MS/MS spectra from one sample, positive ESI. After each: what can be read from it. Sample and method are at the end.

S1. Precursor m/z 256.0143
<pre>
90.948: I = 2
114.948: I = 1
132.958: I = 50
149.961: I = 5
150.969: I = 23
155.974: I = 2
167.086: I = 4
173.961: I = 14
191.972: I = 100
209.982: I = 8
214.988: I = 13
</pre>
Likely inorganic or metal-containing ion. Retention 7.7 min.

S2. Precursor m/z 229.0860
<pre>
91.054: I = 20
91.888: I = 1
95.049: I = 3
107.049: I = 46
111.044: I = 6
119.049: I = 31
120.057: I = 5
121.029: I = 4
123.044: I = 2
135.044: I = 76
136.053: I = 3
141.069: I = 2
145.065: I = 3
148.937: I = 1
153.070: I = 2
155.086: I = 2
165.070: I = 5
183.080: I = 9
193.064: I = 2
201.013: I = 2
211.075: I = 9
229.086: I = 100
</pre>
Likely O=C1C=C(C=Cc2ccc(O)cc2)C=C(O)C1 (C14H12O3, [M+H]+). Class: Stilbenes. Retention 7.2 min.
Peak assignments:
- 229.086 = precursor
- 211.075 = C14H11O2+ (loss of H2O)
- 183.080 = C13H11O+ (loss of CH2O2)
- 165.070 = C13H9+ (loss of CH2O2 + H2O)
- 135.044 = C8H7O2+ (*C=CC1=CC(=O)CC(O)=C1)
- 121.029 = C7H5O2+ (loss of C7H8O)
- 119.049 = C8H7O+ (*C=Cc1ccc(O)cc1)
- 111.044 = C6H7O2+ (*C1=CC(=O)CC(O)=C1)
- 107.049 = C7H7O+ (loss of C7H6O2)
- 91.054 = C7H7+ benzyl/tropylium
Possible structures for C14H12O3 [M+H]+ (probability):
- O=C1C=C(C=Cc2ccc(O)cc2)C=C(O)C1: 0.75
- not listed: 0.25

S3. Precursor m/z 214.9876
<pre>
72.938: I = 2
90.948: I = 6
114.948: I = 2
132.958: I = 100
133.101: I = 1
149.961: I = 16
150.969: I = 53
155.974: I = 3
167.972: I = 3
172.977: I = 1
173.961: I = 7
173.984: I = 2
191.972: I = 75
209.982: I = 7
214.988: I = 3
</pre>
Likely inorganic or metal-containing ion. Retention 6.4 min.

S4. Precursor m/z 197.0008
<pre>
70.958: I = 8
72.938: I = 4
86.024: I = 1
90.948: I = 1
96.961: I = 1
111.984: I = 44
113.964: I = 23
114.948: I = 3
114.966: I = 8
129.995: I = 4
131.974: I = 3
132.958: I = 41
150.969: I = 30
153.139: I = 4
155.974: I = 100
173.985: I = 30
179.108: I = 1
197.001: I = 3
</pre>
Likely inorganic or metal-containing ion. Retention 7.4 min.

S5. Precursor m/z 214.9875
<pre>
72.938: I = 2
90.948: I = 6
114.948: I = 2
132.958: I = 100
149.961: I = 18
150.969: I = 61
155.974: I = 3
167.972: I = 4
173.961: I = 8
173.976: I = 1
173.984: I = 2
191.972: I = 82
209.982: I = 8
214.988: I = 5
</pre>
Likely inorganic or metal-containing ion. Retention 7.9 min.

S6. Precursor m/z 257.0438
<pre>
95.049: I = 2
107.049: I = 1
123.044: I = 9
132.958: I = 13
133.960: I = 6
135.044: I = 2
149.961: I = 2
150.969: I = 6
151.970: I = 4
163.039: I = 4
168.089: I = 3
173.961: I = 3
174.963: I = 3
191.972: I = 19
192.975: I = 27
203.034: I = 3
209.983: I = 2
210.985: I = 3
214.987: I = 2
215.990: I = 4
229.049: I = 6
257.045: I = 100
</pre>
Likely inorganic or metal-containing ion. Retention 7.3 min.

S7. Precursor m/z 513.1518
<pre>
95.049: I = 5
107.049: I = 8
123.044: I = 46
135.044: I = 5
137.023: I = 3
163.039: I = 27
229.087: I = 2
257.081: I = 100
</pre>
The ion at 257.081 would be the monomer if this is a proton-bound dimer. Formula candidates: C28H26NaO8+ (95% of fragment height). Retention 6.8 min.

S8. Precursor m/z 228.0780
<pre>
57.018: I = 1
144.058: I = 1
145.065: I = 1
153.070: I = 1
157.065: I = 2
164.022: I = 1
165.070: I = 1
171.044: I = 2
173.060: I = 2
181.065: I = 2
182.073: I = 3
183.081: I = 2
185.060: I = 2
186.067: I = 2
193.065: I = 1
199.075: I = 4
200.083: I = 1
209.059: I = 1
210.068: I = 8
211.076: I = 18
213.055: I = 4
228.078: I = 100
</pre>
Reads as calcium adduct ion (CaC8H16N2O3+). Retention 6.7 min.

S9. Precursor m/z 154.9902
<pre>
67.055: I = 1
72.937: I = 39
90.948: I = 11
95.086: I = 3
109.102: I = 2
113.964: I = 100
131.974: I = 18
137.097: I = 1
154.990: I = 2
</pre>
Likely inorganic or metal-containing ion. Retention 7.6 min.

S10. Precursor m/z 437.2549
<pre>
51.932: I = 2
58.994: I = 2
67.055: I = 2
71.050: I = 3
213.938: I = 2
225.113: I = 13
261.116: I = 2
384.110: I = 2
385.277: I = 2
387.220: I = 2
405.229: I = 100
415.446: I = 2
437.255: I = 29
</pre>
C25H33N4O3+; most likely C25H32N4O3 as [M+H]+. No structure assigned. Retention 7.7 min.
Peak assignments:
- 437.255 = precursor
- 405.229 = C24H29N4O2+ (loss of CH4O)
- 225.113 = C13H13N4+

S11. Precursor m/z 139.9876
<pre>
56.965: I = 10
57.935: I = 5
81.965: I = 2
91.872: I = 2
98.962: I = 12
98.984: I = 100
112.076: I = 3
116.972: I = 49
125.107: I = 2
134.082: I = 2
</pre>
Likely inorganic or metal-containing ion. Retention 7.4 min.

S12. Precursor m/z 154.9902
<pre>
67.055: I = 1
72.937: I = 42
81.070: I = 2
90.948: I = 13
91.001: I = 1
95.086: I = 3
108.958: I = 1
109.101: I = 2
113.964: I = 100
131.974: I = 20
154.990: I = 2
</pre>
Likely inorganic or metal-containing ion. Retention 6.9 min.

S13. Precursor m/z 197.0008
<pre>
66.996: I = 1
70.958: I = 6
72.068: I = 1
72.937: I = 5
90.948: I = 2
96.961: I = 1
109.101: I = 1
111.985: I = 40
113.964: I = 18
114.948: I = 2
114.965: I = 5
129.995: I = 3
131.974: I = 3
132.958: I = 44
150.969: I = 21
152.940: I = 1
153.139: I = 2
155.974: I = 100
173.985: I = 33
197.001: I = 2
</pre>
Likely inorganic or metal-containing ion. Retention 6.4 min.

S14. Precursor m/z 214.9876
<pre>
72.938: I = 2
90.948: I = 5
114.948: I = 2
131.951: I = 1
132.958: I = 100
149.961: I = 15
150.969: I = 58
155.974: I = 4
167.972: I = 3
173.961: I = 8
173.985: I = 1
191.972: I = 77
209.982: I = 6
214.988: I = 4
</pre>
Likely inorganic or metal-containing ion. Retention 7.0 min.

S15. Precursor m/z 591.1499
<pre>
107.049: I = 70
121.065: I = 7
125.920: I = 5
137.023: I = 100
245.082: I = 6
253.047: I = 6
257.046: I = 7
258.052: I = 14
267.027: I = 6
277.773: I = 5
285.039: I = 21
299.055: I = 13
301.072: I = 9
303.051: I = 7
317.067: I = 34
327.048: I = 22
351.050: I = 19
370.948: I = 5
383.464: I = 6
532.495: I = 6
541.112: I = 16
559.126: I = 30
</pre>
Best ion formula, uncertain: C31H27O12+. Retention 7.8 min.
Peak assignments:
- 559.126 = C30H23O11+ (loss of CH4O)
- 541.112 = C30H21O10+ (loss of CH6O2)
- 351.050 = C19H11O7+
- 299.055 = C16H11O6+
- 285.039 = C15H9O6+
- 258.052 = C14H10O5+•
- 257.046 = C14H9O5+
- 245.082 = C14H13O4+
- 137.023 = C7H5O3+
- 121.065 = C8H9O+
- 107.049 = C7H7O+

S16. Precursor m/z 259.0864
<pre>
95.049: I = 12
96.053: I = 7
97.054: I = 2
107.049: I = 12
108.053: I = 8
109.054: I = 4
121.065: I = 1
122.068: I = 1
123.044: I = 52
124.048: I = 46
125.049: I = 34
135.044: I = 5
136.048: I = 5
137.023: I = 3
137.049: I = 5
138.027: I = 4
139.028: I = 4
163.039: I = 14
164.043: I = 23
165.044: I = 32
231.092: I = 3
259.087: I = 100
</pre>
Unassigned. Retention 6.8 min.

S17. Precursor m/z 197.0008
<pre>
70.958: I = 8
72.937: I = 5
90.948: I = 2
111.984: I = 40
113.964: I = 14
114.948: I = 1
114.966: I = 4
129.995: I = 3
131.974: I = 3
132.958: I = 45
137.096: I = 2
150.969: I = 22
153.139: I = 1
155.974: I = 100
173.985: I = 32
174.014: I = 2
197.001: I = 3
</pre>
Likely inorganic or metal-containing ion. Retention 6.7 min.

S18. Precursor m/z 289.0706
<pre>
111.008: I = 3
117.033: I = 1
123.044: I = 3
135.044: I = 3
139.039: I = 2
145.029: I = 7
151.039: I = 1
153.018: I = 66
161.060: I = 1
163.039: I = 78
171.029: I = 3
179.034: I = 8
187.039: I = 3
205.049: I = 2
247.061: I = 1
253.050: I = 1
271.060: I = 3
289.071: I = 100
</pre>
Likely Eriodictyol, O=C1CC(c2ccc(O)c(O)c2)Oc2cc(O)cc(O)c21 or a close isomer (C15H12O6, [M+H]+). Class: Linear 1,3-diarylpropanoids. Retention 6.9 min.
Peak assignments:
- 289.071 = precursor
- 187.039 = C11H7O3+ (loss of C4H6O3)
- 179.034 = C9H7O4+ (loss of C6H6O2)
- 171.029 = C7H7O5+ (loss of C8H6O)
- 163.039 = C9H7O3+ (loss of C6H6O3)
- 153.018 = C7H5O4+ (loss of C8H8O2)
- 145.029 = C9H5O2+ (loss of C6H8O4)
- 135.044 = C8H7O2+ (loss of C7H6O4)
Possible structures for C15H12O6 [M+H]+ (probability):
- Eriodictyol, O=C1CC(c2ccc(O)c(O)c2)Oc2cc(O)cc(O)c21: 0.47
- 2',3,4,4',6'-pentahydroxychalcone, O=C(C=Cc1ccc(O)c(O)c1)c1c(O)cc(O)cc1O: 0.22
- not listed: 0.31

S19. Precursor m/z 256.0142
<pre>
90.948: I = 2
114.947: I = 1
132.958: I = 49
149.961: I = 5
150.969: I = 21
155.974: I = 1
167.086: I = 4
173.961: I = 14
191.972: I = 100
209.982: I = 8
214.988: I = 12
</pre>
Likely inorganic or metal-containing ion. Retention 7.2 min.

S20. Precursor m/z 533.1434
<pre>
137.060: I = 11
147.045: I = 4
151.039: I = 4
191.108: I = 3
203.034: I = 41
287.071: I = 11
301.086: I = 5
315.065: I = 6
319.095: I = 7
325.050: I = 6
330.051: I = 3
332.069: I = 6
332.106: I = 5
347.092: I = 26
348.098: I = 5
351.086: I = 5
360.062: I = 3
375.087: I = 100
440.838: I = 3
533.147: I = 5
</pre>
Best ion formula, uncertain: C25H26KN4O7+. This ion alone may not settle the call. Retention 7.2 min.
Peak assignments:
- 533.147 = precursor
- 332.069 = C18H15KNO3+
- 287.071 = C19H11O3+
- 151.039 = C8H7O3+
- 137.060 = C8H9O2+

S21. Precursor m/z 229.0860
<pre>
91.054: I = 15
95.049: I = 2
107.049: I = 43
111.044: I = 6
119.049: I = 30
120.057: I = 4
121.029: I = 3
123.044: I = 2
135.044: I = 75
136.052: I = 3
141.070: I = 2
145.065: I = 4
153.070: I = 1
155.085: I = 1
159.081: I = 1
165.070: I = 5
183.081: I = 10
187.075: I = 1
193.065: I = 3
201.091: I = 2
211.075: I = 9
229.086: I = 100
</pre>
Likely O=C1C=C(C=Cc2ccc(O)cc2)C=C(O)C1 (C14H12O3, [M+H]+). Class: Stilbenes. Retention 6.7 min.
Peak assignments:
- 229.086 = precursor
- 211.075 = C14H11O2+ (loss of H2O)
- 183.081 = C13H11O+ (loss of CH2O2)
- 165.070 = C13H9+ (loss of CH2O2 + H2O)
- 145.065 = C10H9O+ (loss of C4H4O2)
- 135.044 = C8H7O2+ (*C=CC1=CC(=O)CC(O)=C1)
- 119.049 = C8H7O+ (*C=Cc1ccc(O)cc1)
- 111.044 = C6H7O2+ (*C1=CC(=O)CC(O)=C1)
- 107.049 = C7H7O+ (loss of C7H6O2)
- 91.054 = C7H7+ benzyl/tropylium
Possible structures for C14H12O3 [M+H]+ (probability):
- O=C1C=C(C=Cc2ccc(O)cc2)C=C(O)C1: 0.75
- not listed: 0.25

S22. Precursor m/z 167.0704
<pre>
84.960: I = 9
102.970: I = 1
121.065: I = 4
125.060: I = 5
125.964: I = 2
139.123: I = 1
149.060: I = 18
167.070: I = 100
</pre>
Likely Paeonol, COc1ccc(C(C)=O)c(O)c1 (C9H10O3, [M+H]+). Class: Organooxygen compounds. Retention 7.8 min.
Peak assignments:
- 167.070 = precursor
- 149.060 = C9H9O2+ (loss of H2O)
- 125.060 = C7H9O2+ (loss of C2H2O)
- 121.065 = C8H9O+ (loss of CH2O2)
Possible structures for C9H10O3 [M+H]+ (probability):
- Paeonol, COc1ccc(C(C)=O)c(O)c1: 0.80
- 2'-Hydroxy-5'-methoxyacetophenone, COc1ccc(O)c(C(C)=O)c1: 0.05
- COc1cccc(O)c1C(C)=O: 0.03
- not listed: 0.12

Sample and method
Organism or sample type: Roseburia inulinivorans
Mass spectrometer: Q Exactive
Study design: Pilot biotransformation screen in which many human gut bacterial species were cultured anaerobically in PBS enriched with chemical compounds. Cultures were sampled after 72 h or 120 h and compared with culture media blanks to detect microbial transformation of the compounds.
This injection: setting: anaerobic; medium: PBS 1x enriched with chemical compounds; extract: methanol-water 1:1; material: bacterial culture; time: 72 h; method: reverse phase C18, positive mode, Q Exactive
Study: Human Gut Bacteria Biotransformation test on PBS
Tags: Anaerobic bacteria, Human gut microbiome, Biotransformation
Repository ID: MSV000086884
